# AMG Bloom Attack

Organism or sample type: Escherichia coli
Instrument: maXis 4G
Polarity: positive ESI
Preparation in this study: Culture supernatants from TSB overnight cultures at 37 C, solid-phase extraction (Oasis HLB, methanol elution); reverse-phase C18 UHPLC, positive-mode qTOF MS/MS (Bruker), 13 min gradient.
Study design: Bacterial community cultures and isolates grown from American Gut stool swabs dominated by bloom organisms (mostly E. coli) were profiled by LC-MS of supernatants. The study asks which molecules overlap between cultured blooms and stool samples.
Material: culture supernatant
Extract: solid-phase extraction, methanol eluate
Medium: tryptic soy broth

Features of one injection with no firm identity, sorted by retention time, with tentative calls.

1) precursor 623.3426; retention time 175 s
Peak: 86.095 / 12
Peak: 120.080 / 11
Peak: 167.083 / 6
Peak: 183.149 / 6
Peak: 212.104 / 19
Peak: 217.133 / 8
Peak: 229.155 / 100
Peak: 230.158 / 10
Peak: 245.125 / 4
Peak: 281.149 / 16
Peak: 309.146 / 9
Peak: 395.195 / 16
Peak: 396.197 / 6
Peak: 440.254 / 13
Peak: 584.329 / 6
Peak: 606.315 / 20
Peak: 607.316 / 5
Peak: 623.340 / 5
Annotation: Likely formula C29H46N6O9 ([M+H]+, ion C29H47N6O9+).
Assigned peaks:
86.095 C5H12N+
120.080 C8H10N+
167.083 C8H11N2O2+
183.149 C10H19N2O+
217.133 C13H17N2O+
229.155 C11H21N2O3+
245.125 C9H17N4O4+
395.195 C18H27N4O6+
584.329 C27H46N5O9+ (loss of C2HN)
606.315 C29H44N5O9+ (loss of NH3)
623.340 C29H47N6O9+ precursor

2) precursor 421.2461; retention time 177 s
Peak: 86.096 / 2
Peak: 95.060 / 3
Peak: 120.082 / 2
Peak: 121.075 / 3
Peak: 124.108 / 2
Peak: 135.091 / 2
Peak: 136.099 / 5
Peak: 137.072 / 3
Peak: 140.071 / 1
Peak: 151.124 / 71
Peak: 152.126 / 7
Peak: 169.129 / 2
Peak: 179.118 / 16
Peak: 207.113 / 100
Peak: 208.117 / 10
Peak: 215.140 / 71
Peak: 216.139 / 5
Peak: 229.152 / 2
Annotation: Likely formula C21H32N4O5 ([M+H]+, ion C21H33N4O5+).
Assigned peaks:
151.124 C9H15N2+
179.118 C10H15N2O+
207.113 C11H15N2O2+
215.140 C10H19N2O3+
216.139 C14H18NO+

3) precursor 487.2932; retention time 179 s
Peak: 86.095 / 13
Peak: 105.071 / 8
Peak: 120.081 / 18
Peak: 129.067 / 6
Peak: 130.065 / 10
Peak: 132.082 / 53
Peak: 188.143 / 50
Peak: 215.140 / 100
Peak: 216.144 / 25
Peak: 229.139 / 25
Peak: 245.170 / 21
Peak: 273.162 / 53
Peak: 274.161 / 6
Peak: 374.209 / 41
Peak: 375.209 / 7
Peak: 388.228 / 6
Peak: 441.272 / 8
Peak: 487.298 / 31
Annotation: Likely formula C26H38N4O5 ([M+H]+, ion C26H39N4O5+).
Assigned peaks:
86.095 C5H12N+
105.071 C8H9+
120.081 C8H10N+
129.067 C5H9N2O2+
130.065 C9H8N+
132.082 C9H10N+
188.143 C13H18N+
215.140 C10H19N2O3+
273.162 C16H21N2O2+
375.209 C24H27N2O2+

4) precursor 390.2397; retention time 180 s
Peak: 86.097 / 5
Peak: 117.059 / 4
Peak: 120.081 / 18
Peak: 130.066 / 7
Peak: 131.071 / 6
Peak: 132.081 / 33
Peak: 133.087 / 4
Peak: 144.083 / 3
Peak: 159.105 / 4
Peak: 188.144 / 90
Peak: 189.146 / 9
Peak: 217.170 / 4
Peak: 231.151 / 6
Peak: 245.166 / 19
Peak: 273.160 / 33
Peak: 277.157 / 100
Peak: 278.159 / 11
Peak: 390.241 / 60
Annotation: Best ion formula, uncertain: C21H32N3O4+.
Assigned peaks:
86.097 C5H12N+
120.081 C8H10N+
130.066 C9H8N+
131.071 C6H11O3+
132.081 C9H10N+
188.144 C13H18N+
231.151 C14H19N2O+
245.166 C15H21N2O+
273.160 C16H21N2O2+
390.241 C21H32N3O4+ precursor

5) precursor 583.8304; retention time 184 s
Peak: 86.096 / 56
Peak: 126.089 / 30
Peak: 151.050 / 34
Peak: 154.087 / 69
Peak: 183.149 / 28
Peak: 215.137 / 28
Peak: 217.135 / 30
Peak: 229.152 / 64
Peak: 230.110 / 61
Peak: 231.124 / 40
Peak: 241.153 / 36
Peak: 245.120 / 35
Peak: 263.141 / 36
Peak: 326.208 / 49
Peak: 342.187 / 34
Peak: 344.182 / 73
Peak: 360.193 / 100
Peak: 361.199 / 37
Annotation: Low-mass fragments fit 86.096 C5H12N+.

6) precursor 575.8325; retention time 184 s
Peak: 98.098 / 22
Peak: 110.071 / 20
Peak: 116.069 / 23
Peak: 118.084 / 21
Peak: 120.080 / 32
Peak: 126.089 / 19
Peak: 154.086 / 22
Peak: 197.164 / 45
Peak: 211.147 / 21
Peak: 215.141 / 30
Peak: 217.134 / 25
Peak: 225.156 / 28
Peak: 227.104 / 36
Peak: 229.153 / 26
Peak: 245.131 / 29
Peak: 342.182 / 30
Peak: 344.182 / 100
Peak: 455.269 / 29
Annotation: Low-mass fragments fit 98.098 C6H12N+.

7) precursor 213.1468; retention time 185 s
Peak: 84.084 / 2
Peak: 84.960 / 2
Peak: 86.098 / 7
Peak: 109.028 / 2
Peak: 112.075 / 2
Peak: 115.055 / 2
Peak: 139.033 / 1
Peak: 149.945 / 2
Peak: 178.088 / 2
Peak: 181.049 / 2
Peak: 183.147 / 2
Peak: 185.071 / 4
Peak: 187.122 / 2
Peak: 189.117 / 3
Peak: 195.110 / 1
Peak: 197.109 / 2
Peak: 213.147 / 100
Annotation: The ion is C10H22NaO3+. This ion alone may not settle the call.

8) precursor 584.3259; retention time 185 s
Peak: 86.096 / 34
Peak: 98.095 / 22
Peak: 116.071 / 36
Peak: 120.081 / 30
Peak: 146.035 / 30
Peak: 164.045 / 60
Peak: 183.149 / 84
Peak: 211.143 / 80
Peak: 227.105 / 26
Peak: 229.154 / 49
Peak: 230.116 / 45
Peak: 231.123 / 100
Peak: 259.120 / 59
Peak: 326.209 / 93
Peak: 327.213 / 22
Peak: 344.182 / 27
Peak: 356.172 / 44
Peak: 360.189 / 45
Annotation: Low-mass fragments fit 120.081 C8H10N+, 116.071 C5H10NO2+, 98.095 C6H12N+, 86.096 C5H12N+.
